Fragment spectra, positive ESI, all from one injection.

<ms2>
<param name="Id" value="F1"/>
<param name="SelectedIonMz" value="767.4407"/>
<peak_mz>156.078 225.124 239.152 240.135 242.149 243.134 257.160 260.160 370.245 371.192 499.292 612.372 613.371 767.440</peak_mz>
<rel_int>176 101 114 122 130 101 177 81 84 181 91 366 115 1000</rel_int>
<annotation>"" "C11H17N2O3+" "C13H21NO3+•" "" "C11H20N3O3+" "" "C11H21N4O3+" "" "" "" "" "" "" "precursor"</annotation>
</ms2>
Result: Ion C34H59N10O10+, likely [2M+H]+ of C17H29N5O5; structure open. This ion alone may not settle the call. (p = 0.73). tR 2.9 min.

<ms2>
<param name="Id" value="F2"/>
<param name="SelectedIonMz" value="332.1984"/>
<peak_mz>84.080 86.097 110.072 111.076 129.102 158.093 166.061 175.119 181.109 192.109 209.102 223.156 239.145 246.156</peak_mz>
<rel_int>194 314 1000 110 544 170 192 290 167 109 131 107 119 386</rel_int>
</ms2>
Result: By mass alone: 86.097 C5H12N+, 84.080 C5H10N+. No formula scored well. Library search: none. tR 3.0 min.

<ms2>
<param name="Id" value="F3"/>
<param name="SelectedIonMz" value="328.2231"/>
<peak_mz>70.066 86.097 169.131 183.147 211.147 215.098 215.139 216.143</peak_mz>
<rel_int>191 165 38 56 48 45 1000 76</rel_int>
<annotation>"" "C5H12N+" "" "" "" "" "C10H19N2O3+" ""</annotation>
</ms2>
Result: Best ion formula, uncertain: C16H30N3O4+. The call may need more than this one scan. (p = 0.79). tR 3.2 min.
Structure candidates for C16H29N3O4 [M+H]+, most likely first: Diprotin B, CC(C)CC(NC(=O)C1CCCN1C(=O)C(N)C(C)C)C(=O)O 0.13; CCC(C)C(NC(=O)C1CCCN1C(=O)C(N)C(C)C)C(=O)O 0.09; other 0.78

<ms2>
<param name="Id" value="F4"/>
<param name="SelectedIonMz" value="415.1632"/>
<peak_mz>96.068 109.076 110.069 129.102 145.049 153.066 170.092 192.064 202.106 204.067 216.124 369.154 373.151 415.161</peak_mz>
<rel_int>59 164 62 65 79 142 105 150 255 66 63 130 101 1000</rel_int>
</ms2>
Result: Precursor loses C2H2O to 373.151. By mass alone: 170.092 C7H12N3O2+, 109.076 C6H9N2+. Candidate ion formulas, none certain: C20H23N4O6+ (91% of fragment height). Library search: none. tR 3.4 min.

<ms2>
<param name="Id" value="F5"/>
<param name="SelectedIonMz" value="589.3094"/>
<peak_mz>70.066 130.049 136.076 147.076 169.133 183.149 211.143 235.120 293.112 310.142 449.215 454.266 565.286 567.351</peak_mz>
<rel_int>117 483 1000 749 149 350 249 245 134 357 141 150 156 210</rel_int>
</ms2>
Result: By mass alone: 147.076 C5H11N2O3+, 130.049 C5H8NO3+, 70.066 C4H8N+. No formula scored well. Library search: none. tR 3.6 min.

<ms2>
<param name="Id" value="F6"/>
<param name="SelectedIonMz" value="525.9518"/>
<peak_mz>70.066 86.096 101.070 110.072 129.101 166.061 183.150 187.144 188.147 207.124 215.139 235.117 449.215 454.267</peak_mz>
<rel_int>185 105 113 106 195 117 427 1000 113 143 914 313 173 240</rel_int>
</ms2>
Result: By mass alone: 101.070 C4H9N2O+, 86.096 C5H12N+, 70.066 C4H8N+. No formula scored well. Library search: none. tR 3.6 min.

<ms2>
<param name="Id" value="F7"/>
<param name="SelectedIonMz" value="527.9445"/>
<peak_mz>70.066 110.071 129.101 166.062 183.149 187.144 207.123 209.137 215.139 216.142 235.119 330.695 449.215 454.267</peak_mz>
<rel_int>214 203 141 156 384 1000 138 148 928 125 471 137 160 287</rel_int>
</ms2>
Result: By mass alone: 110.071 C5H8N3+. No formula scored well. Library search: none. tR 3.6 min.

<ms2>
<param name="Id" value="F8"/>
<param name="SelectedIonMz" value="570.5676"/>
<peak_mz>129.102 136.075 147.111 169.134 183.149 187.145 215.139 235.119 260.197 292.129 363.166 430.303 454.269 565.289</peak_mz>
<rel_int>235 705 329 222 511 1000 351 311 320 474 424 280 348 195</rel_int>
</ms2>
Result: By mass alone: 169.134 C9H17N2O+. No formula scored well. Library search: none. tR 3.9 min.

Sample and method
Source given for the study: food metagenome
Mass spectrometer: maXis
Run details: material: turkey; extract: ethanol; method: C18 reversed-phase UHPLC, maXis Impact, positive mode
Study: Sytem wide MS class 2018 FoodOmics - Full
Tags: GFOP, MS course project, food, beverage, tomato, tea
